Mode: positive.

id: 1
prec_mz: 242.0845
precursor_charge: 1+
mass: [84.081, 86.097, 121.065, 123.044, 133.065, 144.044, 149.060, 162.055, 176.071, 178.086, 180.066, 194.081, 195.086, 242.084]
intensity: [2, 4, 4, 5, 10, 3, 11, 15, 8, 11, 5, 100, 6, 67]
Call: Losses from the precursor: CH4S to 194.081. Tentative formulas, best first: C11H16NO3S+ (score 0.79, explains 84%). Top candidate: [M+H]+ of C11H15NO3S. Under C11H16NO3S+: fragments: 194.081 C10H12NO3+, 180.066 C9H10NO3+, 178.086 C10H12NO2+, 176.071 C10H10NO2+, 162.055 C9H8NO2+, 149.060 C9H9O2+, 133.065 C9H9O+, 123.044 C7H7O2+, 121.065 C8H9O+, 86.097 C5H12N+. tR 2.7 min.

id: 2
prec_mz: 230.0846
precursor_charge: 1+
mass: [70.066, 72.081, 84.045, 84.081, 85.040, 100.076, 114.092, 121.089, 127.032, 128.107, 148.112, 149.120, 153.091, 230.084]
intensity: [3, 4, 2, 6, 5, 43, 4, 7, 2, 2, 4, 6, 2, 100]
ion: ["C4H8N+", "C4H10N+", "C4H6NO+", "C5H10N+", null, "C5H10NO+", "C6H12NO+", "C8H11N+•", null, "C7H14NO+", "C10H14N+", "C10H15N+•", "C9H13O2+", "C10H16NO3S+ (precursor)"]
Call: Tentative composition C10H16NO3S+. The call may need more than this one scan. (p = 0.75). tR 0.4 min.
Possible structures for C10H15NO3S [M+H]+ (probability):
  Cc1cccc(C)c1NCCS(=O)(=O)O (in silico) (7%)
  Cc1ccc(N(C)CCS(=O)(=O)O)cc1 (in silico) (4%)
  none of these (89%)

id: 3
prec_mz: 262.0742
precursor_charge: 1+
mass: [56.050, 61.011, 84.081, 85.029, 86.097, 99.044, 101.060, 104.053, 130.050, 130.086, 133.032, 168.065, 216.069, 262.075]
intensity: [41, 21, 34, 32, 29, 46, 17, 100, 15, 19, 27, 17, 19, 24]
ion: ["C3H6N+", "C2H5S+", "C5H10N+", "C4H5O2+", "C5H12N+", "C5H7O2+", "C5H9O2+", "C4H10NS+", "C5H8NO3+", "C6H12NO2+", "C5H9O2S+", "C8H10NO3+", "C9H14NO3S+", "C10H16NO5S+ (precursor)"]
Call: Ion C10H16NO5S+, likely [M+H]+ of C10H15NO5S; structure open. (p = 0.82). tR 0.5 min.
Possible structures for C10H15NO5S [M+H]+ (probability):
  CSCCC(NC(=O)C=C(C)C(=O)O)C(=O)O (in silico) (5%)
  CSCCC(NC(=O)C=CCC(=O)O)C(=O)O (in silico) (5%)
  none of these (90%)

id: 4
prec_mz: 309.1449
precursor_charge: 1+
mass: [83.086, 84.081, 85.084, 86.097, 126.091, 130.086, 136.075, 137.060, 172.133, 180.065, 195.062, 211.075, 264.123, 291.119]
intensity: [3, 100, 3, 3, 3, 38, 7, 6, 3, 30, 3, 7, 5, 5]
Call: Fragments with one fitting formula: 137.060 C8H9O2+, 130.086 C6H12NO2+, 84.081 C5H10N+. Commonly read as 84.081 (lysine or pipecolate immonium), though other structures fit. Tentative formulas, best first: C15H21N2O5+ (score 0.19, explains 76%). tR 2.9 min.

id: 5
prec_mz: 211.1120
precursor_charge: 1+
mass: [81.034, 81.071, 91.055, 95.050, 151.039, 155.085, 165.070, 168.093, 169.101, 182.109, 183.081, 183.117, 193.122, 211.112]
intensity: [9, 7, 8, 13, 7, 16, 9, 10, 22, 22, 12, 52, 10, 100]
ion: ["C5H5O+", "C6H9+", "C7H7+", "C6H7O+", null, "C12H11+", "C13H9+", "C13H12+•", "C13H13+", "C14H14+•", "C13H11O+", "C14H15+", null, "C15H15O+ (precursor)"]
Call: Tentative composition C15H15O+. (p = 0.70). tR 2.8 min.

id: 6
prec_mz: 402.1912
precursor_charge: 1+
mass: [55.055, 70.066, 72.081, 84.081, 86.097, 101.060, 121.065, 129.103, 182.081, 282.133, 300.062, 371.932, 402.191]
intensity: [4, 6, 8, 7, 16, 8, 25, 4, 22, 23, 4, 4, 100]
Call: Fragments with one fitting formula: 129.103 C6H13N2O+, 121.065 C8H9O+, 101.060 C5H9O2+, 86.097 C5H12N+, 84.081 C5H10N+, 72.081 C4H10N+. Commonly read as 86.097 (leucine or isoleucine immonium), 84.081 (lysine or pipecolate immonium), though other structures fit. tR 2.7 min.

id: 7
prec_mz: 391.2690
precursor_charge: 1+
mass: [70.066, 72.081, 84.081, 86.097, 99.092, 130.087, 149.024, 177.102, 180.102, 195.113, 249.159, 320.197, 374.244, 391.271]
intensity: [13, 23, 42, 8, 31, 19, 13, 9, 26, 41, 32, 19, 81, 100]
ion: ["C4H8N+", "C4H10N+", "C5H10N+", "C5H12N+", "C5H11N2+", "C6H12NO2+", "C8H5O3+", "C10H13N2O+", "C10H14NO2+", "C10H15N2O2+", "C14H21N2O2+", "C17H26N3O3+", "C21H32N3O3+", "C21H35N4O3+ (precursor)"]
Call: Tentative composition C21H35N4O3+. (p = 0.72). tR 2.7 min.

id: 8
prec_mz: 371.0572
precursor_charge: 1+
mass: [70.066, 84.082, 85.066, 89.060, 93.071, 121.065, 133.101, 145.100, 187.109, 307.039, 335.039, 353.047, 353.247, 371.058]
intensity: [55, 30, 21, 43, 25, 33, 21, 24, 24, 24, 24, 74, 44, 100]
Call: Losses from the precursor: H2O to 353.047. Fragments with one fitting formula: 121.065 C8H9O+, 93.071 C7H9+, 89.060 C4H9O2+, 84.082 C5H10N+, 70.066 C4H8N+. Commonly read as 89.060 (polyethylene glycol unit), 84.082 (lysine or pipecolate immonium), 70.066 (proline immonium), though other structures fit. tR 3.3 min.

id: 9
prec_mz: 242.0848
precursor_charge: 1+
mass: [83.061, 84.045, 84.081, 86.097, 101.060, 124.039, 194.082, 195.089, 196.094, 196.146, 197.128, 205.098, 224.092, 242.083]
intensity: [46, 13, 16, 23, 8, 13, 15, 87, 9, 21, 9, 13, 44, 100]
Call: Losses from the precursor: CH4S to 194.082. Fragments with one fitting formula: 124.039 C6H6NO2+, 101.060 C5H9O2+, 86.097 C5H12N+, 84.081 C5H10N+, 84.045 C4H6NO+. Commonly read as 86.097 (leucine or isoleucine immonium), 84.081 (lysine or pipecolate immonium), though other structures fit. tR 0.5 min.

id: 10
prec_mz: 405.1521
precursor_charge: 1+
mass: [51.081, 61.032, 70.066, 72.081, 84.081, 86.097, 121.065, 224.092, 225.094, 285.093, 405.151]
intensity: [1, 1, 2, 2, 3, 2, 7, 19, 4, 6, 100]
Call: Fragments with one fitting formula: 121.065 C8H9O+, 84.081 C5H10N+, 72.081 C4H10N+, 70.066 C4H8N+. tR 2.8 min.

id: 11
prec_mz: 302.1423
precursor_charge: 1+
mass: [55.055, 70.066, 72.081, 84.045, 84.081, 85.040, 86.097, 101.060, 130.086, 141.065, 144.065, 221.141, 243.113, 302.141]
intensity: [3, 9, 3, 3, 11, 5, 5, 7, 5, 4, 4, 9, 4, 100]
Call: Fragments with one fitting formula: 144.065 C6H10NO3+, 101.060 C5H9O2+, 86.097 C5H12N+, 85.040 C3H5N2O+, 84.081 C5H10N+, 84.045 C4H6NO+, 72.081 C4H10N+, 70.066 C4H8N+. Commonly read as 86.097 (leucine or isoleucine immonium), 84.081 (lysine or pipecolate immonium), 84.045 (glutamate or glutamine fragment), though other structures fit. Tentative formulas, best first: C14H24NO4S+ (score 0.31, explains 60%). tR 0.6 min.

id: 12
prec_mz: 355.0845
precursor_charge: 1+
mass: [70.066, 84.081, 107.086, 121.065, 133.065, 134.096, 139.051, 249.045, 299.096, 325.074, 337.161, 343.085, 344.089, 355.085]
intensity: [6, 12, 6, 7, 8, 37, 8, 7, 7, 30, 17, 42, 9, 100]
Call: Losses from the precursor: CH2O to 325.074. Fragments with one fitting formula: 139.051 C6H7N2O2+, 134.096 C9H12N+, 121.065 C8H9O+, 107.086 C8H11+, 84.081 C5H10N+, 70.066 C4H8N+. Commonly read as 84.081 (lysine or pipecolate immonium), though other structures fit. Tentative formulas, best first: C19H16ClN2O3+ (score 0.11, explains 70%). tR 3.3 min.

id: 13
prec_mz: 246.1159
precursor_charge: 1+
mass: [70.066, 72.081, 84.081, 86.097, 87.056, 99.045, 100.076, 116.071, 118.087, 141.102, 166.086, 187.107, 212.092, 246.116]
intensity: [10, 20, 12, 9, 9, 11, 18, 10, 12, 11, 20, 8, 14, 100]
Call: Fragments with one fitting formula: 118.087 C5H12NO2+, 116.071 C5H10NO2+, 100.076 C5H10NO+, 99.045 C5H7O2+, 86.097 C5H12N+, 84.081 C5H10N+, 72.081 C4H10N+, 70.066 C4H8N+. Commonly read as 86.097 (leucine or isoleucine immonium), 84.081 (lysine or pipecolate immonium), 70.066 (proline immonium), though other structures fit. tR 0.5 min.

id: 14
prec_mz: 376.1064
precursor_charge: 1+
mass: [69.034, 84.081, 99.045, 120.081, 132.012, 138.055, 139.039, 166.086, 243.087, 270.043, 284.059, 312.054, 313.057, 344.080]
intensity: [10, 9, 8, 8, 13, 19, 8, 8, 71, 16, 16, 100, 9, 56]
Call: Losses from the precursor: CH4O to 344.080. Fragments with one fitting formula: 139.039 C7H7O3+, 138.055 C7H8NO2+, 120.081 C8H10N+, 99.045 C5H7O2+, 84.081 C5H10N+, 69.034 C4H5O+. Tentative formulas, best first: C15H22NO8S+ (score 0.14, explains 87%). tR 2.5 min.

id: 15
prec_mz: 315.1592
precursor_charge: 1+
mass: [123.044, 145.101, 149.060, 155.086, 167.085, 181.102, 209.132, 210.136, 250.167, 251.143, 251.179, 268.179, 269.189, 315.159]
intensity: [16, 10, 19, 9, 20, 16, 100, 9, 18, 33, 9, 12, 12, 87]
ion: ["C7H7O2+", "C11H13+", "C9H9O2+", "C12H11+", "C13H11+", "C14H13+", "C16H17+", null, null, "C18H19O+", null, null, null, "C19H23O4+ (precursor)"]
Call: Ion C19H23O4+, likely [M+H]+ of C19H22O4; structure open. (p = 0.80). tR 3.0 min.

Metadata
Sample origin: Rattus norvegicus
MS platform: Q Exactive
Treatment: prebiotic diet (GOS and polydextrose)
Strain: Sprague Dawley
Extract: methanol-water methanol-water (1:1)
Material: feces
Method: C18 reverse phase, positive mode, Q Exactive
Latitude and longitude as deposited: 42.06 N, 87.67 W
Time: time point 2
Study: ONR Primary - Stool and Plasma
Repository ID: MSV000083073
